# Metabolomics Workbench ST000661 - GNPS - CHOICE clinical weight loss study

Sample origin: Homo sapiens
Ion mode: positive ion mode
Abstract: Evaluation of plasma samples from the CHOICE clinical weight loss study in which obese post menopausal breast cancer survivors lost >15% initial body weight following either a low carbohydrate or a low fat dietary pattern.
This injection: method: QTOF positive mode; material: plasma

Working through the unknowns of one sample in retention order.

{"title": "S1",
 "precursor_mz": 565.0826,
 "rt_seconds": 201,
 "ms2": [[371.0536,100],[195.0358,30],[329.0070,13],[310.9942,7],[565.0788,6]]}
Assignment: Ranked ion formulas (unconfirmed): C16H27N2O16P2+ (94% of fragment height). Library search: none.

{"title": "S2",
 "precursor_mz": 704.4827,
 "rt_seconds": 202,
 "ms2": [[704.4847,100,"precursor"],[184.0737,25,"C5H15NO4P+"],[510.3117,2]]}
Assignment: A weak lead: PS 31:0, C37H72NO10P, [M+H-H2O]+. A better scan would help confirm this.

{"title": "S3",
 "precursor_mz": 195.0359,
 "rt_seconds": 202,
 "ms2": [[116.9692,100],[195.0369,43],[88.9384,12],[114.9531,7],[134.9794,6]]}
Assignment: Reads as inorganic or metal-containing ion.

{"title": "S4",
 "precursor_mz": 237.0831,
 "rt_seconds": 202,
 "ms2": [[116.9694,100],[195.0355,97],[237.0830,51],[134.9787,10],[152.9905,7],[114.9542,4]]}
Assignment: Reads as calcium adduct ion (CaC8H21O3S+).

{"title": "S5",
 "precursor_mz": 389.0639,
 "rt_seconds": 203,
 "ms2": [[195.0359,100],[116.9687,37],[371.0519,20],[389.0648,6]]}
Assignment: The ion at 195.0359 would be the monomer if this is a proton-bound dimer. No formula scored well. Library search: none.

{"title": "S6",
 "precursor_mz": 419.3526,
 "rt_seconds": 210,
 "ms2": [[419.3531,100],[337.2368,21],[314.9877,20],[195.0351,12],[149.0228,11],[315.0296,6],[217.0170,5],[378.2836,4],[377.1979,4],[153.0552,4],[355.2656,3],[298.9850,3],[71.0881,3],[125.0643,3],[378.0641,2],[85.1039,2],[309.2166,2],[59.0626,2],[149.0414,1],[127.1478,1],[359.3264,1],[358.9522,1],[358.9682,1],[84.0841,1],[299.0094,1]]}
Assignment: Fragments with one fitting formula: 153.0552 C8H9O3+, 127.1478 C9H19+. No formula scored well. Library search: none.

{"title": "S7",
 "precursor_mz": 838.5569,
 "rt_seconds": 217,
 "ms2": [[838.5591,100,"precursor"],[820.5514,20,"C46H79NO9P+ (loss of H2O)"],[184.0733,17,"C5H15NO4P+"],[835.9072,1]]}
Assignment: C46H81NO10P+; most likely C46H80NO10P as [M+H]+. No structure assigned. Class: Glycerophospholipids.

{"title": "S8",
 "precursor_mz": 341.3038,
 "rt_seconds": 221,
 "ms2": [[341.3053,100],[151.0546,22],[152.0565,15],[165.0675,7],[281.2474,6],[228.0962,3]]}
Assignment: Tentative composition C21H41O3+.
